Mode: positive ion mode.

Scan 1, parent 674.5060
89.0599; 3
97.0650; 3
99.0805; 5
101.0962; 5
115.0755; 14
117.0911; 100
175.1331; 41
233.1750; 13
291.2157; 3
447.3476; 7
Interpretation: Likely PPG (11), CC(O)COC(C)COC(C)COC(C)COC(C)COC(C)COC(C)COC(C)COC(C)COC(C)COC(C)CO (C33H68O12, [M+NH4]+). RT = 573 s.
Peak formulas, by exact mass: 233.1750 C12H25O4+ | 175.1331 C9H19O3+ | 117.0911 C6H13O2+ | 115.0755 C6H11O2+ | 101.0962 C6H13O+ | 99.0805 C6H11O+
Structure candidates for C33H68O12 [M+NH4]+, most likely first: PPG (11), CC(O)COC(C)COC(C)COC(C)COC(C)COC(C)COC(C)COC(C)COC(C)COC(C)COC(C)CO (0.71) | something else (0.29)

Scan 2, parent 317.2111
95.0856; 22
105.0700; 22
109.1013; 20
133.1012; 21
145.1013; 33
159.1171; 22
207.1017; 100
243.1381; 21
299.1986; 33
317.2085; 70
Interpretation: By mass alone: 159.1171 C12H15+, 145.1013 C11H13+, 133.1012 C10H13+, 109.1013 C8H13+, 105.0700 C8H9+, 95.0856 C7H11+. No confident formula. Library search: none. RT = 577 s

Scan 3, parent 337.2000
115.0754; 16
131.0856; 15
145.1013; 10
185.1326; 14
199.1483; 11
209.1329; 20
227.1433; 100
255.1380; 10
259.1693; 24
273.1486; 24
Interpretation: Ion C19H29O5+, likely [M+H]+ of C19H28O5; structure open. RT = 577 s.
Peak formulas, by exact mass: 273.1486 C17H21O3+ | 259.1693 C17H23O2+ | 255.1380 C17H19O2+ | 227.1433 C16H19O+ | 209.1329 C16H17+ | 199.1483 C15H19+ | 185.1326 C14H17+ | 145.1013 C11H13+ | 131.0856 C10H11+ | 115.0754 C6H11O2+

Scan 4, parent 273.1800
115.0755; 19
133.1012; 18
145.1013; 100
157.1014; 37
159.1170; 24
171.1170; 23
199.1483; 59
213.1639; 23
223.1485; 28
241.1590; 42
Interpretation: By mass alone: 115.0755 C6H11O2+. No confident formula. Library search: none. RT = 581 s

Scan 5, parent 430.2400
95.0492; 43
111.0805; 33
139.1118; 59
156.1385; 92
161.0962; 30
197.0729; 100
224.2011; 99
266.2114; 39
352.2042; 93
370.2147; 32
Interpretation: By mass alone: 156.1385 C9H18NO+, 139.1118 C9H15O+, 111.0805 C7H11O+, 95.0492 C6H7O+. No confident formula. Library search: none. RT = 582 s

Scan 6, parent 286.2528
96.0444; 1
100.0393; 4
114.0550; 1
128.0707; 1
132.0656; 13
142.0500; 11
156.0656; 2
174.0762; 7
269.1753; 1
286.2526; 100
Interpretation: No confident formula. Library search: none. RT = 583 s

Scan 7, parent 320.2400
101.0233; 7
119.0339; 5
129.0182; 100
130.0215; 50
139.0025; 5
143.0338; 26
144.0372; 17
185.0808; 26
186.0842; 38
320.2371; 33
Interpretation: By mass alone: 119.0339 C4H7O4+, 101.0233 C4H5O3+. No confident formula. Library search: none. RT = 584 s

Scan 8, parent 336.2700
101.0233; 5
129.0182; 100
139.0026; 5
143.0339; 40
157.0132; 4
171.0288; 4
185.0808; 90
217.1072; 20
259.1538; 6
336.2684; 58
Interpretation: By mass alone: 129.0182 C5H5O4+, 101.0233 C4H5O3+. No confident formula. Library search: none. RT = 586 s

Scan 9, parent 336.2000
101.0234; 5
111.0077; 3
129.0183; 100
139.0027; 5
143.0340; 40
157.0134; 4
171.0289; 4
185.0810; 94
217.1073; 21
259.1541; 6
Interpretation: By mass alone: 129.0183 C5H5O4+, 101.0234 C4H5O3+. No confident formula. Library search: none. RT = 586 s

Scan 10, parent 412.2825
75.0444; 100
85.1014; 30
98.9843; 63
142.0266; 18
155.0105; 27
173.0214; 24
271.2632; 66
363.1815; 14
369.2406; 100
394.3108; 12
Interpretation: A weak lead: LPE O-14:0, C19H42NO6P, [M+H]+. RT = 587 s.
Peak formulas, by exact mass: 369.2406 C17H38O6P+ | 271.2632 C17H35O2+ | 173.0214 C3H10O6P+ | 155.0105 C3H8O5P+ | 142.0266 C2H9NO4P+ | 98.9843 H4O4P+ | 85.1014 C6H13+ | 75.0444 C3H7O2+

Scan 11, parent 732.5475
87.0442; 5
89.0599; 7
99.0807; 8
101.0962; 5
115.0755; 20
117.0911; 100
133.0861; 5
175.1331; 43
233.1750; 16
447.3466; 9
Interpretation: Tentatively PPG (12), CC(O)COC(C)COC(C)COC(C)COC(C)COC(C)COC(C)COC(C)COC(C)COC(C)COC(C)COC(C)CO (C36H74O13, [M+NH4]+). RT = 593 s.
Peak formulas, by exact mass: 233.1750 C12H25O4+ | 175.1331 C9H19O3+ | 133.0861 C6H13O3+ | 117.0911 C6H13O2+ | 115.0755 C6H11O2+ | 101.0962 C6H13O+ | 99.0807 C6H11O+ | 89.0599 C4H9O2+ | 87.0442 C4H7O2+
Structure candidates for C36H74O13 [M+NH4]+, most likely first: PPG (12), CC(O)COC(C)COC(C)COC(C)COC(C)COC(C)COC(C)COC(C)COC(C)COC(C)COC(C)COC(C)CO (0.68) | OCCCOCCCOCCCOCCCOCCCOCCCOCCCOCCCOCCCOCCCOCCCOCCCO (0.05) | something else (0.27)

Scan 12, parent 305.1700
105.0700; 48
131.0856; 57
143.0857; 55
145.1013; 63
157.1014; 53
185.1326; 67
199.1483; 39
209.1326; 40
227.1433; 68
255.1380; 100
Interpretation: By mass alone: 157.1014 C12H13+, 145.1013 C11H13+, 143.0857 C11H11+, 131.0856 C10H11+, 105.0700 C8H9+. No confident formula. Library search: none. RT = 593 s

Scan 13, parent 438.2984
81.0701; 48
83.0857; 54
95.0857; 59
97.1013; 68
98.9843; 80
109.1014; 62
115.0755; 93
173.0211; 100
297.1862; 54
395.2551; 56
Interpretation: A weak lead: LPE O-16:1, C21H44NO6P, [M+H]+. This scan alone may not settle the call. RT = 596 s.
Peak formulas, by exact mass: 395.2551 C19H40O6P+ | 173.0211 C3H10O6P+ | 115.0755 C6H11O2+ | 109.1014 C8H13+ | 98.9843 H4O4P+ | 97.1013 C7H13+ | 95.0857 C7H11+ | 83.0857 C6H11+ | 81.0701 C6H9+

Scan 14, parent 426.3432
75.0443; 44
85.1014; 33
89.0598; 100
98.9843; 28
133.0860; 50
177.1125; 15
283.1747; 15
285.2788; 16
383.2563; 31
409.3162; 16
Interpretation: Tentatively CCCCCCCCCOCCOCCOCCOCCOCCOCCO (C21H44O7, [M+NH4]+). RT = 601 s.
Peak formulas, by exact mass: 409.3162 C21H45O7+ | 285.2788 C18H37O2+ | 283.1747 C12H27O7+ | 177.1125 C8H17O4+ | 133.0860 C6H13O3+ | 89.0598 C4H9O2+ | 85.1014 C6H13+ | 75.0443 C3H7O2+
Structure candidates for C21H44O7 [M+NH4]+, most likely first: CCCCCCCCCOCCOCCOCCOCCOCCOCCO (0.58) | something else (0.42)

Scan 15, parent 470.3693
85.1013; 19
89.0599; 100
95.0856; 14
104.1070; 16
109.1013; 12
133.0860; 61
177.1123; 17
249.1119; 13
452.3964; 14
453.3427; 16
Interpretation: Tentatively CCCCCCCCCOCCOCCOCCOCCOCCOCCOCCO or a related isomer (C23H48O8, [M+NH4]+). RT = 601 s.
Peak formulas, by exact mass: 453.3427 C23H49O8+ | 177.1123 C8H17O4+ | 133.0860 C6H13O3+ | 109.1013 C8H13+ | 95.0856 C7H11+ | 89.0599 C4H9O2+ | 85.1013 C6H13+
Structure candidates for C23H48O8 [M+NH4]+, most likely first: CCCCCCCCCOCCOCCOCCOCCOCCOCCOCCO (0.27) | something else (0.73)

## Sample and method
Source given for the study: environmental samples
Acquired on: Q Exactive
Material: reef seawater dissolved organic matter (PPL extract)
Setting: coral reef, Moorea
Extract: solid-phase extraction (PPL)
Dataset: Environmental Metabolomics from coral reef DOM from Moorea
